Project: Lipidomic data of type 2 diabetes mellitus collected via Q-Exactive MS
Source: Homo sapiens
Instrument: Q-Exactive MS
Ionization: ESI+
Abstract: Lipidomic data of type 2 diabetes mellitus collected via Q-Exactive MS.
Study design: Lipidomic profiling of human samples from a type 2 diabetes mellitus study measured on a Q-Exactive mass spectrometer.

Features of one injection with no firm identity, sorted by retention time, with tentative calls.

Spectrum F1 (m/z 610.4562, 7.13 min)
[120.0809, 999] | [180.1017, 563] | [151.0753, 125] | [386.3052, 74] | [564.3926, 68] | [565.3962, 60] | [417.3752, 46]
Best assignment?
Best ion formula, uncertain: C37H60N3O4+. Confidence 0.57.
Peak assignments: m/z 120.0809 C8H10N+ | m/z 151.0753 C9H11O2+ | m/z 180.1017 C10H14NO2+ | m/z 386.3052 C25H40NO2+

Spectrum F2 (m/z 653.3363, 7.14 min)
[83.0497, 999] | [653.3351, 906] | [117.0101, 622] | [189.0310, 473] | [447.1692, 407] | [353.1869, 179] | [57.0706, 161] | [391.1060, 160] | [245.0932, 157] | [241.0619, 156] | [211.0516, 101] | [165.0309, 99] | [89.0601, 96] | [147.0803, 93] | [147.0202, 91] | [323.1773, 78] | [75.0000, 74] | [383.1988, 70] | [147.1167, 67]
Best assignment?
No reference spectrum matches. No formula scored well. Low-mass fragments fit 147.1167 C11H15+, 89.0601 C4H9O2+, 83.0497 C5H7O+.

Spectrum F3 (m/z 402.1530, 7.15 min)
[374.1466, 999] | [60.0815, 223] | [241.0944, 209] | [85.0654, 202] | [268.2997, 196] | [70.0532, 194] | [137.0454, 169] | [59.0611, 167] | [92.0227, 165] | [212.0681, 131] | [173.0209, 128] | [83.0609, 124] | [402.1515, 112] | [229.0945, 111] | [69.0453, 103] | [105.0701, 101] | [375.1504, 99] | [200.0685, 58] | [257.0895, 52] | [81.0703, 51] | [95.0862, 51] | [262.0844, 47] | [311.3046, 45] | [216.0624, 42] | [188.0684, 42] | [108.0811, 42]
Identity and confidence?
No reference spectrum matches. No formula scored well. Low-mass fragments fit 105.0701 C8H9+, 95.0862 C7H11+, 85.0654 C5H9O+, 83.0609 C4H7N2+, 81.0703 C6H9+, 69.0453 C3H5N2+.

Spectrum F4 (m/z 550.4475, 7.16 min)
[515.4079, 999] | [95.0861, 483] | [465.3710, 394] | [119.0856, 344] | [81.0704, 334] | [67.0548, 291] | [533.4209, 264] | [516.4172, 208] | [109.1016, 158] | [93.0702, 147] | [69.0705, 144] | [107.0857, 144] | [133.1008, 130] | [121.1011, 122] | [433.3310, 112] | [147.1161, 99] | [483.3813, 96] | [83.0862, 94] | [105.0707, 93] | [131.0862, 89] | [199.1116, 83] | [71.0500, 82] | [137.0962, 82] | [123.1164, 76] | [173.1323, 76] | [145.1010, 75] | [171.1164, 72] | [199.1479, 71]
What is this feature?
Likely formula C33H56O5 ([M+NH4]+, ion C33H60NO5+). Confidence 0.76.
Peak assignments: m/z 67.0548 C5H7+ | m/z 69.0705 C5H9+ | m/z 71.0500 C4H7O+ | m/z 81.0704 C6H9+ | m/z 83.0862 C6H11+ | m/z 93.0702 C7H9+ | m/z 95.0861 C7H11+ | m/z 105.0707 C8H9+ | m/z 107.0857 C8H11+ | m/z 109.1016 C8H13+ | m/z 119.0856 C9H11+ | m/z 121.1011 C9H13+ | m/z 123.1164 C9H15+ | m/z 131.0862 C10H11+ | m/z 133.1008 C10H13+ | m/z 137.0962 C9H13O+ | m/z 145.1010 C11H13+ | m/z 171.1164 C13H15+ | m/z 173.1323 C13H17+ | m/z 199.1116 C14H15O+ | m/z 199.1479 C15H19+ | m/z 516.4172 C33H56O4+• | m/z 533.4209 C33H57O5+ (loss of NH3)

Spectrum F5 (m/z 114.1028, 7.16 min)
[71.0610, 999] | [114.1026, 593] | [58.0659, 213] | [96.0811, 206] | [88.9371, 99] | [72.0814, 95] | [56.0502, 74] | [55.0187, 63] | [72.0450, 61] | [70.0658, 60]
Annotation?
Likely formula C5H11N3 ([M+H]+, ion C5H12N3+). Confidence 0.73.
Peak assignments: m/z 56.0502 C3H6N+ (loss of C2H6N2) | m/z 58.0659 C3H8N+ (loss of C2H4N2) | m/z 70.0658 C4H8N+ (loss of CH4N2) | m/z 71.0610 C3H7N2+ (loss of C2H5N) | m/z 72.0814 C4H10N+ (loss of CH2N2) | m/z 114.1026 precursor

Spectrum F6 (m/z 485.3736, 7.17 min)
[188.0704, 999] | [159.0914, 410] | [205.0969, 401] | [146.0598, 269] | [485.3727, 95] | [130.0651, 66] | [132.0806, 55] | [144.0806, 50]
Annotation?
[M+H]+ of C30H48N2O3; a weak lead is 3-(1H-indol-3-yl)-2-(nonadecanoylamino)propanoic acid, CCCCCCCCCCCCCCCCCCC(=O)NC(Cc1c[nH]c2ccccc12)C(=O)O or something close to it. The candidate was generated in silico. Confidence 0.82.
Possible structures for C30H48N2O3 [M+H]+ (probability): 3-(1H-indol-3-yl)-2-(nonadecanoylamino)propanoic acid, CCCCCCCCCCCCCCCCCCC(=O)NC(Cc1c[nH]c2ccccc12)C(=O)O (in silico) (82%) | none of these (18%)
Peak assignments: m/z 130.0651 C9H8N+ | m/z 132.0806 C9H10N+ | m/z 144.0806 C10H10N+ | m/z 146.0598 C9H8NO+ | m/z 159.0914 C10H11N2+ | m/z 188.0704 C11H10NO2+ | m/z 205.0969 C11H13N2O2+ | m/z 485.3727 precursor

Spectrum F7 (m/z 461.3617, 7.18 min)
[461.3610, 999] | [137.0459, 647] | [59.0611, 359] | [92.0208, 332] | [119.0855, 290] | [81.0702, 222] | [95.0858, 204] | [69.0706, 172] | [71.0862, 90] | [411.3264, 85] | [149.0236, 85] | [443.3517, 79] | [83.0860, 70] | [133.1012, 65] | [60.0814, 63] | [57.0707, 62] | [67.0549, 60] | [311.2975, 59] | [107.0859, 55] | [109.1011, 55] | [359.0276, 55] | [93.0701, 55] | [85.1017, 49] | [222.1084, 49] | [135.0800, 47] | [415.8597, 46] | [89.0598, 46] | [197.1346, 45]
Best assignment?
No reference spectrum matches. No formula scored well. Mass differences fit H2O to 443.3517. Low-mass fragments fit 137.0459 C5H5N4O+, 133.1012 C10H13+, 119.0855 C9H11+, 109.1011 C8H13+, 107.0859 C8H11+, 95.0858 C7H11+, 93.0701 C7H9+, 89.0598 C4H9O2+, 85.1017 C6H13+, 83.0860 C6H11+, 81.0702 C6H9+, 71.0862 C5H11+, 67.0549 C5H7+, 60.0814 C3H10N+.

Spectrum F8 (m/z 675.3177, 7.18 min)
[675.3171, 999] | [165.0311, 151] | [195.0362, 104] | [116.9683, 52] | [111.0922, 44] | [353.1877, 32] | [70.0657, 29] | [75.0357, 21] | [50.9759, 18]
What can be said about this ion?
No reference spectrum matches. No formula scored well. Low-mass fragments fit 111.0922 C6H11N2+, 70.0657 C4H8N+.

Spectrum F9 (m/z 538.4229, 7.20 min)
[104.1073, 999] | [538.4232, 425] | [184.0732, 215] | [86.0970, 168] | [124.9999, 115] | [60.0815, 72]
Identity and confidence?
Likely formula C28H60NO6P ([M+H]+, ion C28H61NO6P+). Likely class: Glycerophospholipids. Confidence 0.87.
Peak assignments: m/z 60.0815 C3H10N+ | m/z 86.0970 C5H12N+ | m/z 104.1073 C5H14NO+ | m/z 124.9999 C2H6O4P+ | m/z 184.0732 C5H15NO4P+ | m/z 538.4232 precursor

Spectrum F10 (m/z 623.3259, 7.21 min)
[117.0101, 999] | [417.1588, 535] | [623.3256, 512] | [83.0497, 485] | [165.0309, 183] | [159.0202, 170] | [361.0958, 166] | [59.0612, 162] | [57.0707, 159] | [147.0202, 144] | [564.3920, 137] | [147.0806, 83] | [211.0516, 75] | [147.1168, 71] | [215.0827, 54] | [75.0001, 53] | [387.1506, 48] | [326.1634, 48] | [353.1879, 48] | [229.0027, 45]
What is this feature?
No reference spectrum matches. No formula scored well. Low-mass fragments fit 147.1168 C11H15+, 83.0497 C5H7O+.

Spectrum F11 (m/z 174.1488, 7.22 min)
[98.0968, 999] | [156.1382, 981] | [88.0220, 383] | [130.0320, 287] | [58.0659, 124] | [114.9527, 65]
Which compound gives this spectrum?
Ion formula C9H20NO2+; adduct and structure open. Confidence 1.00.
Possible structures for C9H21NO3 [M+H-H2O]+ (probability): Triisopropanolamine, CC(O)CN(CC(C)O)CC(C)O (30%) | none of these (70%)
Peak assignments: m/z 58.0659 C3H8N+ (loss of C6H12O2) | m/z 98.0968 C6H12N+ (loss of C3H8O2) | m/z 156.1382 C9H18NO+ (loss of H2O)

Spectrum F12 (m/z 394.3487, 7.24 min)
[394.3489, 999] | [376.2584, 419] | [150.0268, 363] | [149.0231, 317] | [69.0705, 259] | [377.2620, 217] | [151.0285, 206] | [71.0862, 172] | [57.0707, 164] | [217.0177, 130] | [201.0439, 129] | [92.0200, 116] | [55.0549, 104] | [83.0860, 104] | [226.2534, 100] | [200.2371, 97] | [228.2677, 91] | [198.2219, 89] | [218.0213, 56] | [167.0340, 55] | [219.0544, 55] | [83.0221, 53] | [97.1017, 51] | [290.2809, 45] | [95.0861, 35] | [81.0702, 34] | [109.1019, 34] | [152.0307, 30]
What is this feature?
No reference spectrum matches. No formula scored well. Low-mass fragments fit 109.1019 C8H13+, 97.1017 C7H13+, 95.0861 C7H11+, 83.0860 C6H11+, 81.0702 C6H9+, 69.0705 C5H9+.

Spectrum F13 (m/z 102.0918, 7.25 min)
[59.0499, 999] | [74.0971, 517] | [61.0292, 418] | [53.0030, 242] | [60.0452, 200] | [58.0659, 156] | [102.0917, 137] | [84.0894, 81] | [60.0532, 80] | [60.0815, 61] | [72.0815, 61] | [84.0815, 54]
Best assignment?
Best ion formula, uncertain: C5H12NO+. Confidence 0.90.
Peak assignments: m/z 58.0659 C3H8N+ (loss of C2H4O) | m/z 59.0499 C3H7O+ (loss of C2H5N) | m/z 60.0452 C2H6NO+ (loss of C3H6) | m/z 60.0815 C3H10N+ (loss of C2H2O) | m/z 72.0815 C4H10N+ (loss of CH2O) | m/z 74.0971 C4H12N+ (loss of CO) | m/z 84.0815 C5H10N+ (loss of H2O) | m/z 102.0917 precursor

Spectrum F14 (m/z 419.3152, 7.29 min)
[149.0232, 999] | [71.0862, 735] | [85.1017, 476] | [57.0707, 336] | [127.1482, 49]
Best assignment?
Likely formula C26H42O4 ([M+H]+, ion C26H43O4+). Confidence 0.98.
Possible structures for C26H42O4 [M+H]+ (probability): Diisononyl phthalate, CC(C)CCCCCCOC(=O)c1ccccc1C(=O)OCCCCCCC(C)C (30%) | Bis(3,5,5-trimethylhexyl) phthalate, CC(CCOC(=O)c1ccccc1C(=O)OCCC(C)CC(C)(C)C)CC(C)(C)C (5%) | bis(2,4-dimethylheptyl) benzene-1,2-dicarboxylate, CCCC(C)CC(C)COC(=O)c1ccccc1C(=O)OCC(C)CC(C)CCC (3%) | none of these (62%)
Peak assignments: m/z 57.0707 C4H9+ | m/z 71.0862 C5H11+ | m/z 85.1017 C6H13+ | m/z 127.1482 C9H19+ | m/z 149.0232 C8H5O3+

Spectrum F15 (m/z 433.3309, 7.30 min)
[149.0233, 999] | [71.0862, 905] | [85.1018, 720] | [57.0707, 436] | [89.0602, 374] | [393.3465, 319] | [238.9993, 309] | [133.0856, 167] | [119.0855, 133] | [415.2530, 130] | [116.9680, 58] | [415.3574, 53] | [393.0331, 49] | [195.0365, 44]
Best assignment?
Likely formula C27H44O4 ([M+H]+, ion C27H45O4+). Confidence 0.87.
Possible structures for C27H44O4 [M+H]+ (probability): CC(C)CCCCCCCOC(=O)c1ccccc1C(=O)OCCCCCCC(C)C (14%) | 2-O-decyl 1-O-nonyl benzene-1,2-dicarboxylate, CCCCCCCCCCOC(=O)c1ccccc1C(=O)OCCCCCCCCC (9%) | none of these (77%)
Peak assignments: m/z 57.0707 C4H9+ | m/z 71.0862 C5H11+ | m/z 85.1018 C6H13+ | m/z 119.0855 C9H11+ | m/z 149.0233 C8H5O3+

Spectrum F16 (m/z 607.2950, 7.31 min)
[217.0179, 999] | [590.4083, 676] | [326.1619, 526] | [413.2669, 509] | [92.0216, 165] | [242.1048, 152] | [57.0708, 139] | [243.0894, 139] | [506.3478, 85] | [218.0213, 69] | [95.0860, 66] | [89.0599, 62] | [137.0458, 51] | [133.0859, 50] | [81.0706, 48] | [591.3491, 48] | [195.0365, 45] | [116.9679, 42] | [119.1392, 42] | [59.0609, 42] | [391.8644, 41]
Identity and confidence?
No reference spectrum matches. No formula scored well. Low-mass fragments fit 137.0458 C5H5N4O+, 95.0860 C7H11+, 89.0599 C4H9O2+.

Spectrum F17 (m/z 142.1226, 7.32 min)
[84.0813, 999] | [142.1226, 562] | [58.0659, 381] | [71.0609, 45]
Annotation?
Likely formula C8H15NO ([M+H]+, ion C8H16NO+). Confidence 0.72.
Peak assignments: m/z 58.0659 C3H8N+ (loss of C5H8O) | m/z 84.0813 C5H10N+ (loss of C3H6O) | m/z 142.1226 precursor

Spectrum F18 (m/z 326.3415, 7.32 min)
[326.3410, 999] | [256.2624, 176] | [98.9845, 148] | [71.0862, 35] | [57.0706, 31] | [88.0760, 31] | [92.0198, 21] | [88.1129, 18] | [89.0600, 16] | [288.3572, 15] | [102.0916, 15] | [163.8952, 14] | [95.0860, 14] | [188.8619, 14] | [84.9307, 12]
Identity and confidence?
Ion formula C21H44NO+; adduct and structure open. A better scan would help confirm this.

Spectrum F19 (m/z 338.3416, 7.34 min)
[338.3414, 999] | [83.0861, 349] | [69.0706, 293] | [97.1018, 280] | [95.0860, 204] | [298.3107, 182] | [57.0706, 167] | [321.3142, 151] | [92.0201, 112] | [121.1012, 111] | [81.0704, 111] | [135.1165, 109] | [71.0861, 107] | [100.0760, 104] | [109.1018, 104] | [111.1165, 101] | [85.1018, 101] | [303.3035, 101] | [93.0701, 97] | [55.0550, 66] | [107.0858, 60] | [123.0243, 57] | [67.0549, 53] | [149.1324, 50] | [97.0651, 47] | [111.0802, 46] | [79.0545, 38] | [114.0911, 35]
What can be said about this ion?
Tentatively the lipid FA 22:1 amide (C22H43NO, [M+H]+). Confidence 0.56.
Peak assignments: m/z 55.0550 C4H7+ | m/z 57.0706 C4H9+ | m/z 67.0549 C5H7+ | m/z 69.0706 C5H9+ | m/z 71.0861 C5H11+ | m/z 79.0545 C6H7+ | m/z 81.0704 C6H9+ | m/z 83.0861 C6H11+ | m/z 85.1018 C6H13+ | m/z 93.0701 C7H9+ | m/z 95.0860 C7H11+ | m/z 97.0651 C6H9O+ | m/z 97.1018 C7H13+ | m/z 100.0760 C5H10NO+ | m/z 107.0858 C8H11+ | m/z 109.1018 C8H13+ | m/z 111.0802 C7H11O+ | m/z 111.1165 C8H15+ | m/z 114.0911 C6H12NO+ | m/z 121.1012 C9H13+ | m/z 135.1165 C10H15+ | m/z 149.1324 C11H17+ (loss of C11H27NO) | m/z 298.3107 C19H40NO+ (loss of C3H4) | m/z 338.3414 precursor
